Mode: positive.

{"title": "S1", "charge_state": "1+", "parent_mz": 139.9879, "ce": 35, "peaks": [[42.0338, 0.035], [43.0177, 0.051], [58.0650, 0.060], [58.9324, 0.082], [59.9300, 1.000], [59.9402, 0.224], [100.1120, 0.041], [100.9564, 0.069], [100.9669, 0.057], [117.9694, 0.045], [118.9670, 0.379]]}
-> Likely inorganic or metal-containing ion. (p = 0.80). Retention time: 11.7 min.

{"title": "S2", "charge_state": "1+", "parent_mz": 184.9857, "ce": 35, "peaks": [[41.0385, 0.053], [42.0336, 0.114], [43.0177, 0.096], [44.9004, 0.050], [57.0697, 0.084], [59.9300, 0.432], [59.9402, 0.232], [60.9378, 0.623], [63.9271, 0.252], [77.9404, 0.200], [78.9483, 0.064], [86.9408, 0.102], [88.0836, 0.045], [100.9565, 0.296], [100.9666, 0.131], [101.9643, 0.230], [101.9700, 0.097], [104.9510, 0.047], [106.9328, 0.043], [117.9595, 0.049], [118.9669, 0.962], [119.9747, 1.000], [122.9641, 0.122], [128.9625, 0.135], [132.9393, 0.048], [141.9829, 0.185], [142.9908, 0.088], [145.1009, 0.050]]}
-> Likely inorganic or metal-containing ion. (p = 0.80). Retention time: 11.7 min.

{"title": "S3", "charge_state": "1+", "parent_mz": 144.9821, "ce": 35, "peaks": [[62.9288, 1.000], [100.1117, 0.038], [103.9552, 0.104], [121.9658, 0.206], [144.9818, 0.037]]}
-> Likely inorganic or metal-containing ion. (p = 0.80). Retention time: 11.7 min.

{"title": "S4", "charge_state": "1+", "parent_mz": 376.2330, "ce": 35, "peaks": [[55.0176, 0.219, "C3H3O+"], [55.0540, 0.214, "C4H7+"], [57.0334, 0.117, "C3H5O+"], [69.0697, 0.167, "C5H9+"], [81.0696, 0.141, "C6H9+"], [85.0646, 0.138, "C5H9O+"], [93.0695, 0.127, "C7H9+"], [95.0851, 0.328, "C7H11+"], [97.0645, 1.000, "C6H9O+"], [99.0438, 0.691, "C5H7O2+"], [101.0594, 0.348, "C5H9O2+"], [107.0852, 0.169, "C8H11+"], [109.0644, 0.438, "C7H9O+"], [109.1008, 0.331, "C8H13+"], [111.0438, 0.295, "C6H7O2+"], [111.0801, 0.217, "C7H11O+"], [113.0594, 0.362, "C6H9O2+"], [115.0538, 0.341, "C9H7+"], [115.0750, 0.434, "C6H11O2+"], [119.0851, 0.189, "C9H11+"], [121.1009, 0.159, "C9H13+"], [123.0800, 0.467, "C8H11O+"], [123.1165, 0.147, "C9H15+"], [125.0594, 0.258, "C7H9O2+"], [125.0958, 0.132, "C8H13O+"], [133.0644, 0.285, "C9H9O+"], [133.1012, 0.129, "C10H13+"], [137.0957, 0.204, "C9H13O+"], [139.0752, 0.135, "C8H11O2+"], [157.0853, 0.116, "C8H13O3+"], [157.1009, 0.472, "C12H13+"], [169.0855, 0.435, "C9H13O3+"], [175.1111, 0.132, "C12H15O+"], [193.1008, 0.510, "C15H13+ (C3H21NO7 lost)"], [219.0564, 0.189], [257.0721, 0.810]]}
-> Likely formula C18H30O7 ([M+NH4]+, ion C18H34NO7+). (p = 0.76). Retention time: 11.7 min.

{"title": "S5", "charge_state": "1+", "parent_mz": 577.4822, "ce": 35, "peaks": [[67.0540, 0.486, "C5H7+"], [69.0696, 0.688, "C5H9+"], [71.0853, 0.164, "C5H11+"], [73.0466, 0.141], [79.0539, 0.243, "C6H7+"], [81.0696, 1.000, "C6H9+"], [83.0852, 0.448, "C6H11+"], [93.0696, 0.478, "C7H9+"], [95.0852, 0.902, "C7H11+"], [97.0645, 0.258, "C6H9O+"], [97.1009, 0.619, "C7H13+"], [107.0852, 0.299, "C8H11+"], [109.1009, 0.410, "C8H13+"], [111.1165, 0.231, "C8H15+"], [119.0852, 0.199, "C9H11+"], [121.1008, 0.902, "C9H13+"], [123.0800, 0.203, "C8H11O+"], [123.1165, 0.320, "C9H15+"], [133.1009, 0.187, "C10H13+"], [135.1164, 0.214, "C10H15+"], [139.1114, 0.964, "C9H15O+"], [147.1167, 0.169, "C11H15+"], [149.0959, 0.162, "C10H13O+"], [149.1323, 0.179, "C11H17+"], [161.1321, 0.133, "C12H17+"], [185.1168, 0.373, "C10H17O3+"], [203.1273, 0.578, "C10H19O4+"], [263.2365, 0.152, "C18H31O+"], [279.2314, 0.223, "C18H31O2+"], [299.0620, 0.130], [355.0692, 0.227], [357.3509, 0.166, "C26H45+"], [375.3616, 0.284, "C26H47O+"], [391.3567, 0.171, "C26H47O2+ (C10H18O3 lost)"], [559.4706, 0.254, "C36H63O4+ (H2O lost)"], [577.4826, 0.332, "precursor"]]}
-> Tentatively the lipid FA 36:3;O4 (C36H66O6, [M+H-H2O]+). (p = 0.66). Retention time: 11.7 min.

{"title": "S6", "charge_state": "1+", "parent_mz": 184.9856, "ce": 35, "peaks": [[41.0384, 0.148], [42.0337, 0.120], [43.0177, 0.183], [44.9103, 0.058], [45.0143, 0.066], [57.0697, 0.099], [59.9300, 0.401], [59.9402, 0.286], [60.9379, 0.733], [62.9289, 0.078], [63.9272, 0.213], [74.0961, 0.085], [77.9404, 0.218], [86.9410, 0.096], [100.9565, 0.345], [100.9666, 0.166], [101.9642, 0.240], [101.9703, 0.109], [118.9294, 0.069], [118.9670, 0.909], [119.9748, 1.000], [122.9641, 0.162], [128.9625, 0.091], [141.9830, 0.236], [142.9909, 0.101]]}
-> Likely inorganic or metal-containing ion. (p = 0.80). Retention time: 11.8 min.

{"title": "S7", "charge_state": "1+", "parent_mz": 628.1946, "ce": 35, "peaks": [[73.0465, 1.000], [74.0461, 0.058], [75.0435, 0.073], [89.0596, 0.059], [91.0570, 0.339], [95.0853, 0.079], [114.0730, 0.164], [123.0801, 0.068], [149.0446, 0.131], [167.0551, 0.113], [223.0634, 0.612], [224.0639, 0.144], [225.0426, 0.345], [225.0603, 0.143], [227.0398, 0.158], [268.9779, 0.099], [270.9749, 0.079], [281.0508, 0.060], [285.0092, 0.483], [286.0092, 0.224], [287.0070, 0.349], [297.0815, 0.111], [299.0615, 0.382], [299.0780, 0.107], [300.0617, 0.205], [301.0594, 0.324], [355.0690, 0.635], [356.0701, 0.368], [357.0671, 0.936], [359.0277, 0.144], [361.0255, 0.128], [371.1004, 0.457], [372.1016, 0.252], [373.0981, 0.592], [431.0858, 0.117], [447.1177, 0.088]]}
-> Likely siloxane background ion. (p = 0.95). Retention time: 11.7 min.

{"title": "S8", "charge_state": "1+", "parent_mz": 264.1594, "ce": 35, "peaks": [[70.0649, 0.098, "C4H8N+ (C11H14O3 lost)"], [88.0755, 0.627, "C4H10NO+ (C11H12O2 lost)"], [89.0788, 0.258], [109.0646, 0.095, "C7H9O+ (C8H13NO2 lost)"], [110.0679, 0.066], [121.0646, 0.240, "C8H9O+ (C7H13NO2 lost)"], [122.0679, 0.224], [128.1068, 0.262, "C7H14NO+ (C8H8O2 lost)"], [129.1101, 0.187], [149.0959, 0.641, "C10H13O+ (C5H9NO2 lost)"], [150.0993, 1.000], [178.0945, 0.038]]}
-> Likely formula C15H21NO3 ([M+H]+, ion C15H22NO3+). (p = 0.96). Retention time: 11.7 min.
Candidates for C15H21NO3 [M+H]+, with the chance of each: 1-(4-methoxyphenyl)-2-methyl-2-morpholin-4-ylpropan-1-one, COc1ccc(C(=O)C(C)(C)N2CCOCC2)cc1 (27%); 1-(3-methoxyphenyl)-2-methyl-2-morpholin-4-ylpropan-1-one, COc1cccc(C(=O)C(C)(C)N2CCOCC2)c1 (5%); 2-(4-methoxyphenyl)-2-methyl-1-morpholin-4-ylpropan-1-one, COc1ccc(C(C)(C)C(=O)N2CCOCC2)cc1 (4%); other (64%)

{"title": "S9", "charge_state": "1+", "parent_mz": 247.1666, "ce": 35, "peaks": [[107.0600, 0.032], [124.0866, 1.000, "C6H10N3+ (C6H9N3 lost)"], [148.0867, 0.033]]}
-> Tentative composition C12H19N6+. (p = 0.74). Retention time: 11.7 min.

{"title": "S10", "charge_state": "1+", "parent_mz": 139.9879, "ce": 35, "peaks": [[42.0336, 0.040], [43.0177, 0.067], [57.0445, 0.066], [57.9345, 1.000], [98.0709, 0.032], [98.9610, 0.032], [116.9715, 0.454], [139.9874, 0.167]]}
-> Likely inorganic or metal-containing ion. (p = 0.80). Retention time: 11.7 min.

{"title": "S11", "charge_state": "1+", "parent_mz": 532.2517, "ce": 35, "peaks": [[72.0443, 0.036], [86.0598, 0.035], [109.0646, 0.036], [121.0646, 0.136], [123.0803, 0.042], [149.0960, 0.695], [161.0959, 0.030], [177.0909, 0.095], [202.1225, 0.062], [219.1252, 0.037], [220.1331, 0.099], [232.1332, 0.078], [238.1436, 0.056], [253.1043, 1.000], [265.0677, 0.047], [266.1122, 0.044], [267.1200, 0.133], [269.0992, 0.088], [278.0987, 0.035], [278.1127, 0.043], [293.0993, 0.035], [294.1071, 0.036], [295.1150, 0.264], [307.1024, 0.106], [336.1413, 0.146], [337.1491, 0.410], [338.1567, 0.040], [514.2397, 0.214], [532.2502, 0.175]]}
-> Mass differences fit H2O to 514.2397. Ranked ion formulas (unconfirmed): C26H39NNaO9+ (97% of fragment height). If right, neutral C26H39NO9, [M+Na]+. Assuming C26H39NNaO9+: peaks explained: 514.2397 C26H37NNaO8+, 338.1567 C15H25NNaO6+, 337.1491 C14H25O9+, 336.1413 C15H23NNaO6+, 307.1024 C12H19O9+, 295.1150 C13H20NaO6+, 269.0992 C11H18NaO6+, 267.1200 C12H20NaO5+, 265.0677 C11H14NaO6+, 253.1043 C11H18NaO5+, 238.1436 C13H20NO3+, 232.1332 C14H18NO2+, 220.1331 C13H18NO2+, 202.1225 C13H16NO+, 177.0909 C11H13O2+, 149.0960 C10H13O+, 123.0803 C8H11O+, 121.0646 C8H9O+. Retention time: 11.7 min.

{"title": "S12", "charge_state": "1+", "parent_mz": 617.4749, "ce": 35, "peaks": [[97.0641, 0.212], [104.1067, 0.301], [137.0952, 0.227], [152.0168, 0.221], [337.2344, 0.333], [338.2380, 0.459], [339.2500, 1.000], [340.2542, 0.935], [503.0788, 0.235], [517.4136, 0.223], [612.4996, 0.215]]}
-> The ion is C36H66NaO6+. This ion alone may not settle the call. Some main peaks are unassigned, so the spectrum may be mixed. Retention time: 11.7 min.

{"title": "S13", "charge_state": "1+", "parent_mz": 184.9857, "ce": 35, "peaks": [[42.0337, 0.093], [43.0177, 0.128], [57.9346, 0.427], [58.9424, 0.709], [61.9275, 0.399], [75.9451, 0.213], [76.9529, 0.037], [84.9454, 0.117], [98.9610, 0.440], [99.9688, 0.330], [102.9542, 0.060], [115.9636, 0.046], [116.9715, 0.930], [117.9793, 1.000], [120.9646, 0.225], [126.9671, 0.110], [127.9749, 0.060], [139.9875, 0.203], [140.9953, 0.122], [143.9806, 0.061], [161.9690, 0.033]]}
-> Likely inorganic or metal-containing ion. (p = 0.80). Retention time: 11.7 min.

{"title": "S14", "charge_state": "1+", "parent_mz": 617.4749, "ce": 35, "peaks": [[67.0711, 0.019], [95.0851, 0.022, "C7H11+"], [151.0289, 0.019], [206.8301, 0.019], [239.2335, 0.021], [275.8143, 0.019], [337.2344, 0.091, "C18H34NaO4+"], [339.2499, 0.248, "C18H36NaO4+"], [371.8061, 0.020], [397.7915, 0.023], [519.2719, 0.023], [551.3102, 0.023], [584.0792, 0.020], [617.4741, 1.000, "precursor"]]}
-> Likely formula C36H66O6 ([M+Na]+, ion C36H66NaO6+). This ion alone may not settle the call. (p = 0.75). Retention time: 11.7 min.

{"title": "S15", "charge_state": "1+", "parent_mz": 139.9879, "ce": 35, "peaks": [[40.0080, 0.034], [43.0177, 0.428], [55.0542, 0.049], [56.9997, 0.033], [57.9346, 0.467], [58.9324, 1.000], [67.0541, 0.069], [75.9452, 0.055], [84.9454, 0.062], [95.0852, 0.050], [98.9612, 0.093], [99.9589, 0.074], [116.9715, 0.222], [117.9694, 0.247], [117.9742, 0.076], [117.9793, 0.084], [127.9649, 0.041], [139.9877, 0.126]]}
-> Likely inorganic or metal-containing ion. (p = 0.80). Retention time: 11.7 min.

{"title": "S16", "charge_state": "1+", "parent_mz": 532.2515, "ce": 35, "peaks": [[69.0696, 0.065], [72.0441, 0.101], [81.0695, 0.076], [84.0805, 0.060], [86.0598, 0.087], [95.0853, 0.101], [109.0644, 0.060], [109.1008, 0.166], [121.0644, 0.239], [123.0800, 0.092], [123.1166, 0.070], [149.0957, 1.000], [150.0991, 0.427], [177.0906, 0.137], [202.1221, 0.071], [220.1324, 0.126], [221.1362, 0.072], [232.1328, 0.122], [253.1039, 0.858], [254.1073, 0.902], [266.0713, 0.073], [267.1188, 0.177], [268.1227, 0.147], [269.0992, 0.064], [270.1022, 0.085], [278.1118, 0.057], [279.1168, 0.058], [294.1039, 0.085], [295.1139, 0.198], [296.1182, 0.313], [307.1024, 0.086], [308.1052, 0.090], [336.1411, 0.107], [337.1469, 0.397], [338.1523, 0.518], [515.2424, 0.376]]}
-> Fragments with one fitting formula: 149.0957 C10H13O+, 123.1166 C9H15+, 123.0800 C8H11O+, 121.0644 C8H9O+, 109.1008 C8H13+, 109.0644 C7H9O+, 95.0853 C7H11+, 86.0598 C4H8NO+, 84.0805 C5H10N+, 81.0695 C6H9+, 72.0441 C3H6NO+, 69.0696 C5H9+. Retention time: 11.8 min.

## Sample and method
Source: Homo sapiens
Instrument: Thermo Orbitrap Fusion Lumos Tribrid
Study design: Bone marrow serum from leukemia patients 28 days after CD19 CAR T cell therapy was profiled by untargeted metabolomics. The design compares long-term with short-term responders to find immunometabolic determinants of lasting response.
Sample metadata: clinical group: leukemia, long-term responder to CD19 CAR T therapy; material: bone marrow serum; time: day 28 after CAR T infusion; method: reversed-phase positive; treatment: CD19 CAR T cell therapy
Project: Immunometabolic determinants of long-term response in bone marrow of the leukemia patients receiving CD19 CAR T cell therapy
